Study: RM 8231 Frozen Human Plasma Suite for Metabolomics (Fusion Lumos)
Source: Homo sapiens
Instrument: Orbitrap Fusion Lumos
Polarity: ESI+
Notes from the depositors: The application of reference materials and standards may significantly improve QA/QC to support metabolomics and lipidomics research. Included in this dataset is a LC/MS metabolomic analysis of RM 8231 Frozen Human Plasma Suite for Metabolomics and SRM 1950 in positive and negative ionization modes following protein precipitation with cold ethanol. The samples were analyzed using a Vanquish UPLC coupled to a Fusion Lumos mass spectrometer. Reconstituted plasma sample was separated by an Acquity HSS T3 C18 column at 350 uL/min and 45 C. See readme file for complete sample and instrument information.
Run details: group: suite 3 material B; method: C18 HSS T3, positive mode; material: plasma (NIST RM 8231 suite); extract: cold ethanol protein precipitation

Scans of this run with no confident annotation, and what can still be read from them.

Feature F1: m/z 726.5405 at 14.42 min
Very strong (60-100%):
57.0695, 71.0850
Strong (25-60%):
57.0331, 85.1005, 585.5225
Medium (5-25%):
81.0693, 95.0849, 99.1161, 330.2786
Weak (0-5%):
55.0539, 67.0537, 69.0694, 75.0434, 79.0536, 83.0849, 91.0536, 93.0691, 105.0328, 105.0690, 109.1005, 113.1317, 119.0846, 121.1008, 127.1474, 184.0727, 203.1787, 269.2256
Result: Ion formula probably C41H77NO7P+. Likely class: Glycerophospholipids. (p = 0.82).
Peak assignments: 119.0846: C9H11+ | 113.1317: C8H17+ | 99.1161: C7H15+ | 95.0849: C7H11+ | 93.0691: C7H9+ | 85.1005: C6H13+ | 81.0693: C6H9+ | 75.0434: C3H7O2+ | 71.0850: C5H11+ | 69.0694: C5H9+ | 67.0537: C5H7+ | 57.0695: C4H9+ | 57.0331: C3H5O+

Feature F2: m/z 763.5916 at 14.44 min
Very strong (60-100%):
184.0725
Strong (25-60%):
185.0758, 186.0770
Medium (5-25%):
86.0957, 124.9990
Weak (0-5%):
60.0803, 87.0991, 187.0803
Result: Ion formula probably C41H84N2O8P+. (p = 0.68).
Peak assignments: 184.0725: C5H15NO4P+ | 124.9990: C2H6O4P+ | 86.0957: C5H12N+

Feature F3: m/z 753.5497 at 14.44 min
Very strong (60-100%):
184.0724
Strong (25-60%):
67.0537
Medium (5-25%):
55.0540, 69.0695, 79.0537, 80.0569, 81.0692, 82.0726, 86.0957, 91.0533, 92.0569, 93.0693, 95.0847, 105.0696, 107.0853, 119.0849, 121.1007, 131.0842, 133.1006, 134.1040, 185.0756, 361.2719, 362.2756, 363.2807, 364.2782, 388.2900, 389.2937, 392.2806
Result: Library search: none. Ranked ion formulas (unconfirmed): C42H78N2O7P+ (score 0.08, explains 96%). Small ions: 133.1006 C10H13+, 131.0842 C10H11+, 121.1007 C9H13+, 119.0849 C9H11+, 105.0696 C8H9+, 95.0847 C7H11+, 93.0693 C7H9+, 91.0533 C7H7+, 86.0957 C5H12N+, 81.0692 C6H9+, 79.0537 C6H7+, 69.0695 C5H9+, 67.0537 C5H7+, 55.0540 C4H7+. Commonly read as 91.0533 (benzyl or tropylium), though other structures fit.
